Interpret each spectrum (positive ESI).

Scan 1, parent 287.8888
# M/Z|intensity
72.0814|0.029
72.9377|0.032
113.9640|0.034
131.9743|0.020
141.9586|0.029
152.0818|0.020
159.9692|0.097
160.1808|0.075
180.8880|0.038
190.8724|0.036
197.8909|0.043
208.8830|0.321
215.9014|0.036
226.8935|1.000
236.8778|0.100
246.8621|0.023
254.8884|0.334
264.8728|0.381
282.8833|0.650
Reads as inorganic or metal-containing ion. Energy setting: 30.

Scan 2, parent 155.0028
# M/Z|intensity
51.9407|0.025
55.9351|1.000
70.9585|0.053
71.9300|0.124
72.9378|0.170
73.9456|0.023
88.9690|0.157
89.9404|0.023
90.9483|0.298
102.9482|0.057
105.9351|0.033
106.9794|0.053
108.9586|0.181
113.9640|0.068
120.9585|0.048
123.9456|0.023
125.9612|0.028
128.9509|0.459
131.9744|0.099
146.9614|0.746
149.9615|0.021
Reads as inorganic or metal-containing ion. Energy setting: 30.

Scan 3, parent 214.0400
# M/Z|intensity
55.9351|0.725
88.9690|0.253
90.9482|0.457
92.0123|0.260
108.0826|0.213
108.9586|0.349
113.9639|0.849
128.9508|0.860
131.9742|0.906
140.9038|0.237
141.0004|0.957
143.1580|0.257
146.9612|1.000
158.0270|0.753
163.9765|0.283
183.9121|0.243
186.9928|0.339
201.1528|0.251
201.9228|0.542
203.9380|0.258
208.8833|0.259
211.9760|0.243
Reads as inorganic or metal-containing ion. Energy setting: 30.

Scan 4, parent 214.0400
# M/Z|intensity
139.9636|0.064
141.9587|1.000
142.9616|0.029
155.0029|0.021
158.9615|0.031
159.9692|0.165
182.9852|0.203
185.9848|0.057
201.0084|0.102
Reads as inorganic or metal-containing ion.

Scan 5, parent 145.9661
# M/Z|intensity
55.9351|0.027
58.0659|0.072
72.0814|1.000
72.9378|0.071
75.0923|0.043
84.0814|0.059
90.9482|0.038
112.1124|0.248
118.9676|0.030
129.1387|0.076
Reads as inorganic or metal-containing ion. A better scan would help confirm this. Energy setting: 30.

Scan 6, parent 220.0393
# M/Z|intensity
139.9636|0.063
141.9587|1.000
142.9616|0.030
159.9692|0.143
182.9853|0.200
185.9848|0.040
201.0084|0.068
Likely iron adduct ion: FeC7H16O4+.

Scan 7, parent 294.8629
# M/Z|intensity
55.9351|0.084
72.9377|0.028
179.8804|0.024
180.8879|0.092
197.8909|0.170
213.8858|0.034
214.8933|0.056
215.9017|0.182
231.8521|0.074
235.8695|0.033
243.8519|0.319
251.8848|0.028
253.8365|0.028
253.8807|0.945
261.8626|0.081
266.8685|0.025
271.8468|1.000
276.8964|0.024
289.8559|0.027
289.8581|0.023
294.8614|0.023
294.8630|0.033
Reads as inorganic or metal-containing ion. Energy setting: 30.

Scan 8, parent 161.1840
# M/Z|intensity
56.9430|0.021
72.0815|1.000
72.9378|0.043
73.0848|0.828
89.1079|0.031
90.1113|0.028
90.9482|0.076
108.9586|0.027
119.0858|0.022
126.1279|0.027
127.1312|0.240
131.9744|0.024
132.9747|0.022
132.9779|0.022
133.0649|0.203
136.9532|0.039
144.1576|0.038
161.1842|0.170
Ion formula C8H22N3+; adduct and structure open. The selected precursor is its M+1 isotope peak. Energy setting: 30.

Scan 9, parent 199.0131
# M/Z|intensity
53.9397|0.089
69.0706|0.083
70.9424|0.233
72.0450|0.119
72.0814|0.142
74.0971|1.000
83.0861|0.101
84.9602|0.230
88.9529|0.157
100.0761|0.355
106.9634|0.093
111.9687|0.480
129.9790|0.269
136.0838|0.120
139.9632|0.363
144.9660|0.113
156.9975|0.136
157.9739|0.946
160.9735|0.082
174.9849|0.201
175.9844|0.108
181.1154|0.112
Unassigned. Energy setting: 30.

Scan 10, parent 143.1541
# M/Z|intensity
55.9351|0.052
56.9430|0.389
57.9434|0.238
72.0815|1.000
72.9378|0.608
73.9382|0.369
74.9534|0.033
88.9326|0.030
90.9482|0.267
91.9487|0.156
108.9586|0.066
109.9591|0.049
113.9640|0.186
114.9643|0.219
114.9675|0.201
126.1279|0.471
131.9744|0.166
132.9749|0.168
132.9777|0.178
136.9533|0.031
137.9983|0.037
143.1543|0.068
Best ion formula, uncertain: C8H19N2+. Much of the strong signal is not assigned to this ion. Energy setting: 30.

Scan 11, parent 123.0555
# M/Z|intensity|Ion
55.9351|0.007|
72.9378|0.069|
78.0345|0.049|C5H4N+
80.0501|0.190|C5H6N+
90.9482|0.027|
96.0449|0.066|C5H6NO+
99.9484|0.005|
106.0291|0.199|C6H4NO+
108.9586|0.008|
113.9639|0.006|
123.0555|1.000|precursor
[M+H]+ of C6H6N2O, probably Nicotinamide, NC(=O)c1cccnc1. Energy setting: 30.
Chance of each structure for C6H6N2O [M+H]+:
- 74% Nicotinamide, NC(=O)c1cccnc1
- 13% 4H-pyridine-4-carboxamide, NC(=O)C1C=C=NC=C1
- 4% 5-methanimidoyl-1H-pyridin-2-one, N=Cc1ccc(=O)[nH]c1
- 9% something else

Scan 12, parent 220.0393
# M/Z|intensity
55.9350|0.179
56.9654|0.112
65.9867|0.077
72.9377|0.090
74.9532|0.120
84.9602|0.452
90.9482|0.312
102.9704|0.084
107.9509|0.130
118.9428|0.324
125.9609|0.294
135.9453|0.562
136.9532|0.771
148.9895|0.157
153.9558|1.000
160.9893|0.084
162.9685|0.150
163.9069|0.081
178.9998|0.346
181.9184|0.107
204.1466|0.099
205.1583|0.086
Reads as inorganic or metal-containing ion. Energy setting: 30.

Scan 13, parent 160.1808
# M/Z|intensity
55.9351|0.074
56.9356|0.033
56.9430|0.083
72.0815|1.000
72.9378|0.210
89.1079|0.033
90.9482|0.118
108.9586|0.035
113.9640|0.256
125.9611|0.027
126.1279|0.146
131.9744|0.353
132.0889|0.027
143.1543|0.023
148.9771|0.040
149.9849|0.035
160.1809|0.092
Ion formula C8H22N3+; adduct and structure open. Much of the strong signal is not assigned to this ion. Energy setting: 30.

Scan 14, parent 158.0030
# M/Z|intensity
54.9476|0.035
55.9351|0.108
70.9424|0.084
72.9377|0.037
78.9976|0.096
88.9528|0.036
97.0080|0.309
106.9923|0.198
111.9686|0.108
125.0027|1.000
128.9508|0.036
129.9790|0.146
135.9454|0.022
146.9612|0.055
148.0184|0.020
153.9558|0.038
Reads as inorganic or metal-containing ion. A better scan would help confirm this. Energy setting: 30.

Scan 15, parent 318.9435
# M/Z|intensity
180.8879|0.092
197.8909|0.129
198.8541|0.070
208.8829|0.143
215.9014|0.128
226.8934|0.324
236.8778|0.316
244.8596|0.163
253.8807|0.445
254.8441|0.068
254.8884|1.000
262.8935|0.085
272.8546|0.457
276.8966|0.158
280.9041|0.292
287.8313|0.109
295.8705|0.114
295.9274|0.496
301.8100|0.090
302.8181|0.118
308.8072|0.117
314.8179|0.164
Reads as inorganic or metal-containing ion. Energy setting: 30.

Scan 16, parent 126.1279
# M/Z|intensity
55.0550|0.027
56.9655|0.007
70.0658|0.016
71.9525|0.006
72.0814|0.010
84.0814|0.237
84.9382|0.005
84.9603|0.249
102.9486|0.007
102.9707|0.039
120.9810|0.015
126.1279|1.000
Ion formula C8H16N+; adduct and structure open. Possibly formed in the source. Energy setting: 30.

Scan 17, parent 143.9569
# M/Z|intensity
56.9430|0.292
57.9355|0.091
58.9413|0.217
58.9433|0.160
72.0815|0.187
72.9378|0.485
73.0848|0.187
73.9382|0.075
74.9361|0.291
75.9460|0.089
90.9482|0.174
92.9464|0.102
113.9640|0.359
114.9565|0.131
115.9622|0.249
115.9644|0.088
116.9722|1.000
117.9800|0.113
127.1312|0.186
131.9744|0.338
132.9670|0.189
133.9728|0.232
Reads as inorganic or metal-containing ion. Energy setting: 30.

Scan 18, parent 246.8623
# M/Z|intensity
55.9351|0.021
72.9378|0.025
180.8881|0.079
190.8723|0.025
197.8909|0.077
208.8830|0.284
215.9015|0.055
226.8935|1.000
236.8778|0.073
Reads as inorganic or metal-containing ion. Energy setting: 30.

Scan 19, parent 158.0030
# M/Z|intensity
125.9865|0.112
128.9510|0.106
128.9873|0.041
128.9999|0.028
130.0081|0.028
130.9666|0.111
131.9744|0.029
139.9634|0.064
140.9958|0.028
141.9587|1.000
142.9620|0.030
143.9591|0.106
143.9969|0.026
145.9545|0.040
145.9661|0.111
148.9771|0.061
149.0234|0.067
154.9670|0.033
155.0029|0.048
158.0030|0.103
Reads as inorganic or metal-containing ion.

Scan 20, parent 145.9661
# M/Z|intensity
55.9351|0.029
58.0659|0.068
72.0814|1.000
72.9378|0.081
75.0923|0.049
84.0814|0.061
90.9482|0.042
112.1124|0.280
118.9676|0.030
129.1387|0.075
Reads as inorganic or metal-containing ion. A better scan would help confirm this. Energy setting: 30.

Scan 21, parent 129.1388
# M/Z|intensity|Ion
55.9351|0.206|
56.0502|0.020|
58.0659|0.146|C3H8N+
69.9346|0.023|
70.0658|0.028|
70.9585|0.057|
72.0815|0.223|C4H10N+
72.9378|0.020|
84.0450|0.066|
84.0814|0.387|C5H10N+
87.9451|0.021|
88.9690|0.067|
105.0037|0.038|
112.1124|1.000|C7H14N+
123.9659|0.025|
129.1388|0.345|precursor
Likely formula C7H16N2 ([M+H]+, ion C7H17N2+). Energy setting: 30.
Chance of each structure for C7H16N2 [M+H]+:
- 22% 3-pyrrolidin-1-ylpropan-1-amine, NCCCN1CCCC1
- 78% something else

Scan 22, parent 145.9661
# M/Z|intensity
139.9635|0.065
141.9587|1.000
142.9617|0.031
Reads as inorganic or metal-containing ion.
